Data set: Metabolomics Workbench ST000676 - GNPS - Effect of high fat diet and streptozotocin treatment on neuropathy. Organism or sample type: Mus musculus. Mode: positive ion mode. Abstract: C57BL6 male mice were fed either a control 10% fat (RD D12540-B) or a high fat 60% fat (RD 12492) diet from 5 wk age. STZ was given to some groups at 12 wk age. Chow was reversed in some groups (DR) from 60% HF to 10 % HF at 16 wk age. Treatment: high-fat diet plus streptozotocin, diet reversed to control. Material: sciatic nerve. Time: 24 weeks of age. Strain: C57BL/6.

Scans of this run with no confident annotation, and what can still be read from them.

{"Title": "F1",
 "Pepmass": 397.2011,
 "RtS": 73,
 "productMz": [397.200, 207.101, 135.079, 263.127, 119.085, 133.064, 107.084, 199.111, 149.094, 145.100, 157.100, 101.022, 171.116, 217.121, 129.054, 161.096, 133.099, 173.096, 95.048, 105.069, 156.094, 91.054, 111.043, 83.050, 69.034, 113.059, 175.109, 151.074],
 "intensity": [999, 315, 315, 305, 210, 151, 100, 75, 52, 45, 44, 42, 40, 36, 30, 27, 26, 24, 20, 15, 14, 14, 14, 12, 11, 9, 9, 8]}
Tentative composition C24H29O5+. (p = 0.58).
Ranked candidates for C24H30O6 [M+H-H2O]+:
- Dimethyldibenzylidene sorbitol, Cc1ccc(C2OC3COC(c4ccc(C)c(C)c4)OC3C(C(O)CO)O2)cc1C (10%)
- Cc1cc(C)cc(C2OC3COC(c4cc(C)cc(C)c4)OC3C(C(O)CO)O2)c1 (3%)
- something else (87%)
Peak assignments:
- 397.200 C24H29O5+ precursor
- 263.127 C15H19O4+
- 217.121 C14H17O2+
- 207.101 C12H15O3+
- 199.111 C14H15O+
- 173.096 C12H13O+
- 171.116 C13H15+
- 161.096 C11H13O+
- 157.100 C12H13+
- 145.100 C11H13+
- 135.079 C9H11O+
- 133.064 C9H9O+
- 129.054 C6H9O3+
- 119.085 C9H11+
- 111.043 C6H7O2+
- 107.084 C8H11+
- 105.069 C8H9+
- 101.022 C4H5O3+
- 91.054 C7H7+

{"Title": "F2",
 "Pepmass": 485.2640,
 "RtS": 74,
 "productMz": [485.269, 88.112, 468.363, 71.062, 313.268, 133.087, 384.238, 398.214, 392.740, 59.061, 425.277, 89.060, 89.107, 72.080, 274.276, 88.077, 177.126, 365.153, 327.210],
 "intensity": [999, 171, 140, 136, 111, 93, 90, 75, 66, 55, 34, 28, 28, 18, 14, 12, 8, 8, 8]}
Small ions: 89.107 C4H13N2+, 89.060 C4H9O2+, 88.112 C5H14N+, 72.080 C4H10N+.

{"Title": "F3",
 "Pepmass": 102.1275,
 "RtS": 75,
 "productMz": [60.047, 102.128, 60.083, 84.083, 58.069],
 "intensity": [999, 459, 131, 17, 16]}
Tentative composition C6H16N+.

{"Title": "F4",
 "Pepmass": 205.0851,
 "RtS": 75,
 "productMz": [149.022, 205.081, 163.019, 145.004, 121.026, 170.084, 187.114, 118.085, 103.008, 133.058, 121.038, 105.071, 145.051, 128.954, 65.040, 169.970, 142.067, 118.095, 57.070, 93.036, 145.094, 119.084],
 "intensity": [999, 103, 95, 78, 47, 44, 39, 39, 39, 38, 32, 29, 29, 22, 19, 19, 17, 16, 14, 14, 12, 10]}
Composition C12H13O3+; not identified further. This scan alone may not settle the call. (p = 0.93).
Ranked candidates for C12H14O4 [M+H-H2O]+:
- Monobutyl phthalate, CCCCOC(=O)c1ccccc1C(=O)O (27%)
- something else (73%)
Peak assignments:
- 149.022 C8H5O3+

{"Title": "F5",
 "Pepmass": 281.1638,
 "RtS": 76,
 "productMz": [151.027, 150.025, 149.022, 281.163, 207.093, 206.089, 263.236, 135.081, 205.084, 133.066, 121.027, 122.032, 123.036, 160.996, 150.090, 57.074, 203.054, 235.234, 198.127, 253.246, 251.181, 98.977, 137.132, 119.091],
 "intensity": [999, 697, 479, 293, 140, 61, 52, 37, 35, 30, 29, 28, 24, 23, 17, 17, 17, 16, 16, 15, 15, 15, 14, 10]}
Tentative composition C16H23O4+. What was isolated is the M+2 isotope of that ion.

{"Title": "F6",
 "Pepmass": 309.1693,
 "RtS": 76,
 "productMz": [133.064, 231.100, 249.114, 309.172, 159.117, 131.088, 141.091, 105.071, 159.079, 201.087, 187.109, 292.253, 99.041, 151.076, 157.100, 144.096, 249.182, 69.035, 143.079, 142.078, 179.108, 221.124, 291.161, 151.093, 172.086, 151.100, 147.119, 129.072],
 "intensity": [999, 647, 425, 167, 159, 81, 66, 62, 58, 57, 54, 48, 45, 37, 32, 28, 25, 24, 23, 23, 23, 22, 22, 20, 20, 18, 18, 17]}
Tentative composition C17H25O5+. This scan alone may not settle the call. (p = 0.73).
Peak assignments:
- 309.172 C17H25O5+ precursor
- 231.100 C14H15O3+
- 159.117 C12H15+
- 159.079 C11H11O+
- 141.091 C8H13O2+
- 133.064 C9H9O+

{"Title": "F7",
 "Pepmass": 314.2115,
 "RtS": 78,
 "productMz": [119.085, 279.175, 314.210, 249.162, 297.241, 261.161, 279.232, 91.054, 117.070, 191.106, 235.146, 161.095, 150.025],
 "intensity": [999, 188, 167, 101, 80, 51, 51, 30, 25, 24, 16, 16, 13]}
Likely formula C20H24O2 ([M+NH4]+, ion C20H28NO2+). (p = 0.79).
Peak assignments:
- 314.210 C20H28NO2+ precursor
- 279.175 C20H23O+
- 249.162 C19H21+
- 119.085 C9H11+

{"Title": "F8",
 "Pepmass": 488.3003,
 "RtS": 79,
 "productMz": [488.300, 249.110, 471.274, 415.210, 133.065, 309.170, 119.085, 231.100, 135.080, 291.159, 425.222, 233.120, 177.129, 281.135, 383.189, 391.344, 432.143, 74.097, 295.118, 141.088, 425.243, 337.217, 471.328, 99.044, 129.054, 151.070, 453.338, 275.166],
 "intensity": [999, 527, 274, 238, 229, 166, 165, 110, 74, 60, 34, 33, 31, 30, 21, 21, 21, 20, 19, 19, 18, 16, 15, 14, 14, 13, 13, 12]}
Tentative composition C28H42NO6+. (p = 0.89).
Peak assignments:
- 488.300 C28H42NO6+ precursor
- 471.274 C28H39O6+
- 415.210 C24H31O6+
- 309.170 C17H25O5+
- 291.159 C17H23O4+
- 249.110 C14H17O4+
- 135.080 C9H11O+
- 133.065 C9H9O+
- 119.085 C9H11+

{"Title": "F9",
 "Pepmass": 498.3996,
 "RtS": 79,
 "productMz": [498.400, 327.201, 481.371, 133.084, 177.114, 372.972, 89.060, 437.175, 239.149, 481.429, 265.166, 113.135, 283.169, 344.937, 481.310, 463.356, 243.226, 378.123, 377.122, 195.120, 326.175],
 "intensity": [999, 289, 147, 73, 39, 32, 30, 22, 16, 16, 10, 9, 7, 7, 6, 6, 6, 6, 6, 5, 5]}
[M+NH4]+ of C25H52O8; a weak lead is CCCCCCCCCCCOCCOCCOCCOCCOCCOCCOCCO or something close to it. Likely class: Organooxygen compounds. This scan alone may not settle the call. (p = 0.51).
Ranked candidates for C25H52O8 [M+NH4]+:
- CCCCCCCCCCCOCCOCCOCCOCCOCCOCCOCCO (51%)
- something else (49%)
Peak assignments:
- 498.400 C25H56NO8+ precursor
- 481.371 C25H53O8+
- 327.201 C14H31O8+
- 239.149 C10H23O6+
- 177.114 C11H15NO+•
- 89.060 C4H9O2+

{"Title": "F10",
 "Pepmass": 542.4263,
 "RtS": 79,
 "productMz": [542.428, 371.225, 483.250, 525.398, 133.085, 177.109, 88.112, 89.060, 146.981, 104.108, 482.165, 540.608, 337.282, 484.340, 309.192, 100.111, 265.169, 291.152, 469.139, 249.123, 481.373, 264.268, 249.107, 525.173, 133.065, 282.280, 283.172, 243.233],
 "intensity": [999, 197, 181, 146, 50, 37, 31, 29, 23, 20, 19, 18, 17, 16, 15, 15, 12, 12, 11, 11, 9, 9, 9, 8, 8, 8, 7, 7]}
[M+NH4]+ of C27H56O9; a weak lead is CCCCCCCCCCCOCCOCCOCCOCCOCCOCCOCCOCCO or something close to it. (p = 0.58).
Ranked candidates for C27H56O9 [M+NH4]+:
- CCCCCCCCCCCOCCOCCOCCOCCOCCOCCOCCOCCO (58%)
- something else (42%)
Peak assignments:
- 542.428 C27H60NO9+ precursor
- 525.398 C27H57O9+
- 481.373 C25H53O8+
- 371.225 C16H35O9+
- 264.268 C18H34N+
- 133.085 C6H13O3+
- 89.060 C4H9O2+

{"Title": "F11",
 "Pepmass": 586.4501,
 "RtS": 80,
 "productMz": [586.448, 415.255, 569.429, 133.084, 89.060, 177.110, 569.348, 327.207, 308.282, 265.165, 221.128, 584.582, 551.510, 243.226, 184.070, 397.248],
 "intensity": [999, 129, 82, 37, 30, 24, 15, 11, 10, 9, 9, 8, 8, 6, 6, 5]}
Likely formula C29H60O10 ([M+NH4]+, ion C29H64NO10+). This scan alone may not settle the call. (p = 0.71).
Ranked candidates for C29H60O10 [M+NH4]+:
- CCCCCCCCCCCOCCOCCOCCOCCOCCOCCOCCOCCOCCO (39%)
- something else (61%)
Peak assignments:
- 586.448 C29H64NO10+ precursor
- 415.255 C18H39O10+
- 265.165 C12H25O6+
- 89.060 C4H9O2+

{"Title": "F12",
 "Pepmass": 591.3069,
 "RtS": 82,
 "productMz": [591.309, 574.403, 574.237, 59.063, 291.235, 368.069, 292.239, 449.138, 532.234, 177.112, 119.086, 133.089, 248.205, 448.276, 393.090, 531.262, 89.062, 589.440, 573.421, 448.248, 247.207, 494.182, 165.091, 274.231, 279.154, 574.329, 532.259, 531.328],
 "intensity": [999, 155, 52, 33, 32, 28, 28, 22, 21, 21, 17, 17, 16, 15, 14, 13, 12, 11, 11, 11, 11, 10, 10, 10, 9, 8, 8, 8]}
Precursor loses C3H9N to 532.234. Small ions: 119.086 C9H11+.

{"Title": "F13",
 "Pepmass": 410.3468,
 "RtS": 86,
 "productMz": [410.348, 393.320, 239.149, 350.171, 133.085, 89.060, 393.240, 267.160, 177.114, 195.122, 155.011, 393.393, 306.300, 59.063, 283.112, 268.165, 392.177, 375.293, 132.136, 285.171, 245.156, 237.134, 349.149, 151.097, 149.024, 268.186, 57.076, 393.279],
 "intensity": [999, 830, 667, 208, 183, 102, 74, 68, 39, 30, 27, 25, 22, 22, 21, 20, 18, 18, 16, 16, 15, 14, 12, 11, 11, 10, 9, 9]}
[M+NH4]+ of C21H44O6; a weak lead is 2-[2-[2-[2-(2-undecoxyethoxy)ethoxy]ethoxy]ethoxy]ethanol, CCCCCCCCCCCOCCOCCOCCOCCOCCO or something close to it. (p = 0.55).
Ranked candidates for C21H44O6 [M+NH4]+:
- 2-[2-[2-[2-(2-undecoxyethoxy)ethoxy]ethoxy]ethoxy]ethanol, CCCCCCCCCCCOCCOCCOCCOCCOCCO (55%)
- CCCCCCCCCC(C)OCCOCCOCCOCCOCCO (6%)
- CCCCCCCC(C)CCOCCOCCOCCOCCOCCO (5%)
- CCCCCCCCC(C)COCCOCCOCCOCCOCCO (5%)
- something else (29%)
Peak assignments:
- 410.348 C21H48NO6+ precursor
- 393.320 C21H45O6+
- 239.149 C10H23O6+

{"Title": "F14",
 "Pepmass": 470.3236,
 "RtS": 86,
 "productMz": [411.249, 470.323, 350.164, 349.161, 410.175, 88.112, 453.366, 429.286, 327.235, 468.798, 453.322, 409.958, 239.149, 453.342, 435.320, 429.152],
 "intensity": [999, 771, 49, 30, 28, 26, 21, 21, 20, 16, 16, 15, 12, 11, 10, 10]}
Tentatively the lipid CAR 20:4 (C27H45NO4, [M+Na]+). (p = 0.60).
Peak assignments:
- 470.323 C27H45NNaO4+ precursor
- 411.249 C24H36NaO4+

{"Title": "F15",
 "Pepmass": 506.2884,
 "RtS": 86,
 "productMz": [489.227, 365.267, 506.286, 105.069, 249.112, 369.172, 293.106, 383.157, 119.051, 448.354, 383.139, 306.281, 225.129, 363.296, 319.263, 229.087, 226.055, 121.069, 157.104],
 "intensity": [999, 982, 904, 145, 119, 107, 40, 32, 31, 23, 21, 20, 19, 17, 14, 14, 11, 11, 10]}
Tentative composition C24H45NO8P+. Likely class: Glycerophospholipids. (p = 0.69).
Peak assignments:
- 506.286 C24H45NO8P+ precursor
- 365.267 C22H37O4+
- 249.112 C14H17O4+
- 105.069 C8H9+

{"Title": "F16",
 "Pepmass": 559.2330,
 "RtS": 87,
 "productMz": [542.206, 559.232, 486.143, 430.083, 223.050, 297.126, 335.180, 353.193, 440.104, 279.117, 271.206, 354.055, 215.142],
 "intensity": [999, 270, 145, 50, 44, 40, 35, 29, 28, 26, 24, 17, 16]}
Precursor loses NH3 to 542.206. Formula candidates: C34H31N4O4+ (score 0.49, explains 95%).

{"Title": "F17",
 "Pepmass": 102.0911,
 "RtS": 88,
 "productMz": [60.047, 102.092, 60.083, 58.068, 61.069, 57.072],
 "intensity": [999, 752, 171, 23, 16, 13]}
Tentative composition C5H12NO+.

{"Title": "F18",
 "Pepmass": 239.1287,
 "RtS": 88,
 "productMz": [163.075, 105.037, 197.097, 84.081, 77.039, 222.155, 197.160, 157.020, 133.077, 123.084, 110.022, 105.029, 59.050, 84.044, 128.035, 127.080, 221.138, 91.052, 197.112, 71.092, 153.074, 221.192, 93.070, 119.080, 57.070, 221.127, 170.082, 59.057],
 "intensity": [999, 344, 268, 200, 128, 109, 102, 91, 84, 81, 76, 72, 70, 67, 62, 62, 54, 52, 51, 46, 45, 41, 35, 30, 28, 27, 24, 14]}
Small ions: 84.081 C5H10N+, 77.039 C6H5+.

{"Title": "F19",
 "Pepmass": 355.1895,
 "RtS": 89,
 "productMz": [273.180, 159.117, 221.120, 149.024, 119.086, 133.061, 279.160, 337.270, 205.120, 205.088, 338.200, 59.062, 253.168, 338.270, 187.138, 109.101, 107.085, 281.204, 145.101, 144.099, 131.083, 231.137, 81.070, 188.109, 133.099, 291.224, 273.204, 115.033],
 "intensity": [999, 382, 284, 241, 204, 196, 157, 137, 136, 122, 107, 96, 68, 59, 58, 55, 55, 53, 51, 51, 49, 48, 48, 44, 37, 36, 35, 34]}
Small ions: 159.117 C12H15+, 145.101 C11H13+, 109.101 C8H13+, 107.085 C8H11+.
